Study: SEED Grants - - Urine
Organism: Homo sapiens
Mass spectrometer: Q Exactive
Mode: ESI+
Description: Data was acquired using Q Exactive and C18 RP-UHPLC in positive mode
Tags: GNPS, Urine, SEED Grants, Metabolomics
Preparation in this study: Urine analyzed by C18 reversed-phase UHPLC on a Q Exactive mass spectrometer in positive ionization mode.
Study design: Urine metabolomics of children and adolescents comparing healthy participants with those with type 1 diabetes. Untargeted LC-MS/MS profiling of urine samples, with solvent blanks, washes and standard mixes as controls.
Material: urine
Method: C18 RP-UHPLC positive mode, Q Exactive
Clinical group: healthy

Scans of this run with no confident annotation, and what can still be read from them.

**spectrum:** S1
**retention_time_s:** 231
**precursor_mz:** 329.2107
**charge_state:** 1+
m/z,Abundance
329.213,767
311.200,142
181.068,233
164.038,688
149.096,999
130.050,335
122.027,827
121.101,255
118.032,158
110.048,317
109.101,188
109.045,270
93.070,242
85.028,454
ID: Mass differences fit H2O to 311.200. Composition C21H29O3+; not identified further. This scan alone may not settle the call.

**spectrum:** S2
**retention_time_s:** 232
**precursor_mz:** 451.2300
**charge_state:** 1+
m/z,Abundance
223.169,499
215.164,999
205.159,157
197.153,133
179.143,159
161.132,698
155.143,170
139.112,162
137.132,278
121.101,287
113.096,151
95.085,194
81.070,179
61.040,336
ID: Fragments with one fitting formula: 161.132 C12H17+, 155.143 C10H19O+, 139.112 C9H15O+, 137.132 C10H17+, 121.101 C9H13+, 113.096 C7H13O+, 95.085 C7H11+, 81.070 C6H9+. Formula candidates: C22H36NaO8+ (score 0.15, explains 94%); C24H35O8+ (score 0.14, explains 94%). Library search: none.

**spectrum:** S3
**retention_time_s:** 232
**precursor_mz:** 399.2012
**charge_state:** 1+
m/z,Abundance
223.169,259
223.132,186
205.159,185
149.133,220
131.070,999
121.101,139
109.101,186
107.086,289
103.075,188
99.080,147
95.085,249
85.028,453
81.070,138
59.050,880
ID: Mass differences fit C6H8O6 to 223.169. Fragments: 223.169 C14H23O2+, 131.070 C6H11O3+, 107.086 C8H11+, 95.085 C7H11+, 85.028 C4H5O2+, 59.050 C3H7O+. Likely formula C20H30O8 ([M+H]+, ion C20H31O8+).

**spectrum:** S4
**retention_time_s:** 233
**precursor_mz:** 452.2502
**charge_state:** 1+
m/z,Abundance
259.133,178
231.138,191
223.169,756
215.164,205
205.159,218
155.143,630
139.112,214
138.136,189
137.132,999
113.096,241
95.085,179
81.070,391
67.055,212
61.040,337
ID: Likely formula C20H34O10 ([M+NH4]+, ion C20H38NO10+). This scan alone may not settle the call.

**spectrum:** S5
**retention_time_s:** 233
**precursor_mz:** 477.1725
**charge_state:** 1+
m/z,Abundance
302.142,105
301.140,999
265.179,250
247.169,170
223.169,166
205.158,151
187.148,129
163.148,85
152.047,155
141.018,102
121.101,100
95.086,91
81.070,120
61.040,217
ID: Mass differences fit C6H8O6 to 301.140. Peaks explained: 301.140 C16H22NaO4+, 265.179 C16H25O3+, 247.169 C16H23O2+. Likely formula C22H30O10 ([M+Na]+, ion C22H30NaO10+).

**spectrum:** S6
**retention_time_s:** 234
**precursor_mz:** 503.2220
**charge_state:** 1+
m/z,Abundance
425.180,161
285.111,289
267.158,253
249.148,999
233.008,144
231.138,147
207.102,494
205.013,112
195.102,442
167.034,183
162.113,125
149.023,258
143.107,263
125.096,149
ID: Best ion formula, uncertain: C25H36NaO9+. This scan alone may not settle the call.

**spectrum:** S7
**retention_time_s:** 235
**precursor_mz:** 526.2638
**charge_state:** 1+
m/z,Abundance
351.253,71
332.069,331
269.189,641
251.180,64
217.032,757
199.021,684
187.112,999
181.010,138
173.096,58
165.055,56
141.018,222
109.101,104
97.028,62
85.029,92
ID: Fragments with one fitting formula: 109.101 C8H13+, 97.028 C5H5O2+, 85.029 C4H5O2+. No formula scored well. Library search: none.

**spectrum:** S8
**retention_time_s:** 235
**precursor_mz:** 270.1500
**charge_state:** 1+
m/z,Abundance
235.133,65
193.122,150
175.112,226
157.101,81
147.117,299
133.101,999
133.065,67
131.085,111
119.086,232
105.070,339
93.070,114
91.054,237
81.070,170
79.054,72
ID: Best ion formula, uncertain: C17H20NO2+. This ion alone may not settle the call.

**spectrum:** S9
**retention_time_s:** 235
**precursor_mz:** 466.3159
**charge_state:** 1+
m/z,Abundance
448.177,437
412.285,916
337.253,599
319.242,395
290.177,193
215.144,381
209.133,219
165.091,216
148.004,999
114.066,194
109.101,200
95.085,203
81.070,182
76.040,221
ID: Mass differences fit 3 H2O to 412.285. Composition C26H44NO6+; not identified further. Likely class: Steroids and steroid derivatives.

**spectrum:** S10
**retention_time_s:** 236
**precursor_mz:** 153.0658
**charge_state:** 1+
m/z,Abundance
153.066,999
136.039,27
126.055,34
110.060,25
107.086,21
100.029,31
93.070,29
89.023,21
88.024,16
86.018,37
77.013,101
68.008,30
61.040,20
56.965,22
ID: Mass differences fit NH3 to 136.039, HCN to 126.055, HNCO to 110.060. Fragments: 136.039 C7H6NO2+, 126.055 C6H8NO2+, 77.013 C4HN2+. Likely N1-Methyl-2-pyridone-5-carboxamide, Cn1cc(C(N)=O)ccc1=O (C7H8N2O2, [M+H]+).

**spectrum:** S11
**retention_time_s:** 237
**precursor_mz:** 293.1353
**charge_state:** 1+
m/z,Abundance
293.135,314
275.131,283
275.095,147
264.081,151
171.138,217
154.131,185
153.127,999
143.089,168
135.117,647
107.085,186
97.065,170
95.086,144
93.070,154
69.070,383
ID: Best ion formula, uncertain: C14H22NaO5+. This ion alone may not settle the call.

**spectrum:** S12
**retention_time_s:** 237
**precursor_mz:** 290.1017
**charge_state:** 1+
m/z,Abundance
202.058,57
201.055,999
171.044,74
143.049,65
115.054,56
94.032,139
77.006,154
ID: Peaks explained: 201.055 C12H9O3+, 171.044 C11H7O2+. Best ion formula, uncertain: C15H16NO5+. Likely class: Carboxylic acids and derivatives.

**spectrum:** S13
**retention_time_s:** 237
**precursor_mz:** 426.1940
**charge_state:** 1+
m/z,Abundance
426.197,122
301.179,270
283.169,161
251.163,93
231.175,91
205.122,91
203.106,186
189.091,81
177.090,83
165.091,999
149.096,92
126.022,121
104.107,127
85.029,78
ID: Fragments: 301.179 C19H25O3+, 283.169 C19H23O2+, 203.106 C13H15O2+, 165.091 C10H13O2+. Likely formula C21H31NO6S ([M+H]+, ion C21H32NO6S+).

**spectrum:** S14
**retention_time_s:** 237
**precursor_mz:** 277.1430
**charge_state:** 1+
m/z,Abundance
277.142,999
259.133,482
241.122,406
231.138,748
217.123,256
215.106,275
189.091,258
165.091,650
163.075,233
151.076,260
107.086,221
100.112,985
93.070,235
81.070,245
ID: Mass differences fit H2O to 259.133, 2 H2O to 241.122, CH2O2 to 231.138, C2H4O2 to 217.123. Peaks explained: 259.133 C16H19O3+, 241.122 C16H17O2+, 231.138 C15H19O2+, 165.091 C10H13O2+. Composition C16H21O4+; not identified further.
Structure candidates, most likely first: CC(=CCC1=C(C)C(=O)C(C)=C(C)C1=O)CCC(=O)O as [M+H]+: 0.27; CC1=C(C)C(=O)C(CCC2(C)CCC(=O)O2)=C(C)C1=O as [M+H]+: 0.15; Tocopheronic acid, CC1=C(C)C(=O)C(CCC(C)(O)CCC(=O)O)=C(C)C1=O as [M+H-H2O]+: 0.13; something else: 0.45

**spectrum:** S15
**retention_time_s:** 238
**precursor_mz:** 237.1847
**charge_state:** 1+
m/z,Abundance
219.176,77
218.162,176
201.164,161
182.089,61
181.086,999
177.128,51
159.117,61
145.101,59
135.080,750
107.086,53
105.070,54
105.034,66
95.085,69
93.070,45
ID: Mass differences fit 2 H2O to 201.164. Assigned ions: 201.164 C15H21+, 135.080 C9H11O+, 105.034 C7H5O+, 95.085 C7H11+. Likely formula C15H24O2 ([M+H]+, ion C15H25O2+). Much of the strong signal is not assigned to this ion.

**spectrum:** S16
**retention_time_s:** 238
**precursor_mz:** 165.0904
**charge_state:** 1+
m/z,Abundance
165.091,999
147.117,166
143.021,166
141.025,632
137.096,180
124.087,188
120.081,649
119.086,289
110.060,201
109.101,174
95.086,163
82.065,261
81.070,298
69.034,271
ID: Mass differences fit CO to 137.096, CH2O2 to 119.086. Fragments with one fitting formula: 137.096 C9H13O+, 124.087 C6H10N3+, 120.081 C8H10N+, 119.086 C9H11+, 110.060 C6H8NO+, 109.101 C8H13+, 81.070 C6H9+, 69.034 C4H5O+. Possible markers: 120.081 (phenylalanine immonium). No formula scored well. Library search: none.

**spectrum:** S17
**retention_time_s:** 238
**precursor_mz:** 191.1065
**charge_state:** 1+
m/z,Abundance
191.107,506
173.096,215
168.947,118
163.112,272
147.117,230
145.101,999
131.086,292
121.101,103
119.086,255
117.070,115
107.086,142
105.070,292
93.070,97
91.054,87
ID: Mass differences fit CO to 163.112, CO2 to 147.117, CH2O2 to 145.101, C2H4O2 to 131.086. Likely CCC=Cc1oc(O)c2c1CCC=C2 (C12H14O2, [M+H]+).
Structure candidates for C12H14O2 [M+H]+, most likely first: CCC=Cc1oc(O)c2c1CCC=C2: 0.71; something else: 0.29

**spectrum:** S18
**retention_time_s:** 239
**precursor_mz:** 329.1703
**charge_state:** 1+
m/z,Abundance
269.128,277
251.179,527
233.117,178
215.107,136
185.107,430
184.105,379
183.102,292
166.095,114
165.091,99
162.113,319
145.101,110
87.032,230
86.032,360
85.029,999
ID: Fragments with one fitting formula: 165.091 C10H13O2+, 162.113 C7H16NO3+, 145.101 C11H13+, 85.029 C4H5O2+. No formula scored well. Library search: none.

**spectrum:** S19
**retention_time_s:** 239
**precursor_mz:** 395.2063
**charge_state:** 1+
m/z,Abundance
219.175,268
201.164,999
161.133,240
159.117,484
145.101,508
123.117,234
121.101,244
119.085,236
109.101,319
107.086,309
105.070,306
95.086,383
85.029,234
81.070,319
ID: Mass differences fit C6H8O6 to 219.175. Best ion formula, uncertain: C21H31O7+.

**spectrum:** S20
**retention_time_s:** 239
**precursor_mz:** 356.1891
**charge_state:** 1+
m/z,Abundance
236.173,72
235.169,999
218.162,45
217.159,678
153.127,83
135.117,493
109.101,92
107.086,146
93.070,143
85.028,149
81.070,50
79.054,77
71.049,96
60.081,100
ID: Fragment formulas: 235.169 C15H23O2+, 217.159 C15H21O+, 135.117 C10H15+. Best ion formula, uncertain: C18H30NO4S+.

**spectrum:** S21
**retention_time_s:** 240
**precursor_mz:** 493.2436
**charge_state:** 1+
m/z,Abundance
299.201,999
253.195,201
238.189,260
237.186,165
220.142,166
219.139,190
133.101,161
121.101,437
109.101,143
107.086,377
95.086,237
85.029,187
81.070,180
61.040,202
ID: Fragments: 299.201 C20H27O2+, 253.195 C19H25+, 219.139 C14H19O2+, 121.101 C9H13+, 107.086 C8H11+, 95.086 C7H11+. Likely formula C26H36O9 ([M+H]+, ion C26H37O9+).

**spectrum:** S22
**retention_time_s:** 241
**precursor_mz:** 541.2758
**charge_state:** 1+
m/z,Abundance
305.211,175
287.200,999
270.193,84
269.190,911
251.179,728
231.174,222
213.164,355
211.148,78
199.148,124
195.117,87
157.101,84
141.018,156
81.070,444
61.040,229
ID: Fragments with one fitting formula: 157.101 C12H13+, 81.070 C6H9+. Formula candidates: C26H41N2O10+ (score 0.17, explains 100%). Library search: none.

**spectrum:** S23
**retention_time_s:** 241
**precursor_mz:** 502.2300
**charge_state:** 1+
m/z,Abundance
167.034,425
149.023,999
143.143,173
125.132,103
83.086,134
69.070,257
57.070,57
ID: Fragments with one fitting formula: 143.143 C9H19O+, 125.132 C9H17+, 83.086 C6H11+, 69.070 C5H9+, 57.070 C4H9+. No formula scored well. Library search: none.

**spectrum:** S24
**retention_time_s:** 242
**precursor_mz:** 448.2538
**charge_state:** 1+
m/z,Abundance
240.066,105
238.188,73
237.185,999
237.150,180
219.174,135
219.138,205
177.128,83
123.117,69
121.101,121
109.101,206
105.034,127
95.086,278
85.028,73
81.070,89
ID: Fragments: 237.185 C15H25O2+, 219.138 C14H19O2+, 109.101 C8H13+, 95.086 C7H11+. Likely formula C21H34O9 ([M+NH4]+, ion C21H38NO9+).

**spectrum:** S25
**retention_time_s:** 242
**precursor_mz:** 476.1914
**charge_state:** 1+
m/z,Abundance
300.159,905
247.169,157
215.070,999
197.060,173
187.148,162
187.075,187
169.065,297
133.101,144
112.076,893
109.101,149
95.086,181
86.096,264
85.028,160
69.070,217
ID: Mass differences fit C6H8O6 to 300.159. Peaks explained: 300.159 C18H22NO3+, 215.070 C13H11O3+, 169.065 C12H9O+, 112.076 C6H10NO+, 86.096 C5H12N+, 69.070 C5H9+. Likely formula C24H29NO9 ([M+H]+, ion C24H30NO9+).

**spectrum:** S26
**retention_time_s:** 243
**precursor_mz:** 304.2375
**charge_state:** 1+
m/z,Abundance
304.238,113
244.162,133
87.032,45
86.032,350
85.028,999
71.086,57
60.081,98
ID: Fragments with one fitting formula: 85.028 C4H5O2+, 71.086 C5H11+, 60.081 C3H10N+. Possible markers: 85.028 (the acylcarnitine marker). No formula scored well. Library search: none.

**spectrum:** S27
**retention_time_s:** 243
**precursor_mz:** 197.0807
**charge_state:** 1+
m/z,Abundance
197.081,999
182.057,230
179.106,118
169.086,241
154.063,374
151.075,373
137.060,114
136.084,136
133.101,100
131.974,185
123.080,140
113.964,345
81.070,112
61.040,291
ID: Mass differences fit CO to 169.086, CH2O2 to 151.075, C2H4O2 to 137.060, C2H2O3 to 123.080. Fragments with one fitting formula: 123.080 C8H11O+, 81.070 C6H9+. No formula scored well. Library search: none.

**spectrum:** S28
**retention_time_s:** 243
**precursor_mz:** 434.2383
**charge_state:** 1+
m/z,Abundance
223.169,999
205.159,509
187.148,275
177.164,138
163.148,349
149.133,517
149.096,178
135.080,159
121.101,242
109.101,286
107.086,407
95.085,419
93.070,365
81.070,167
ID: Main product ions: 223.169 C14H23O2+, 205.159 C14H21O+, 149.133 C11H17+, 95.085 C7H11+. Likely formula C20H32O9 ([M+NH4]+, ion C20H36NO9+).

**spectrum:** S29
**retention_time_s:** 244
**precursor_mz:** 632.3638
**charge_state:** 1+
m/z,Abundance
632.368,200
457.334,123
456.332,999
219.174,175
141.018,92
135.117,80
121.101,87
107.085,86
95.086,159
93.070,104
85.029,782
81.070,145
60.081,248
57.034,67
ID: Mass differences fit C6H8O6 to 456.332. Formula candidates: C31H54NO12+ (score 0.63, explains 92%); C35H54NO7S+ (score 0.08, explains 100%). Under C31H54NO12+: assigned ions: 456.332 C25H46NO6+, 219.174 C15H23O+, 95.086 C7H11+, 85.029 C4H5O2+. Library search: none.
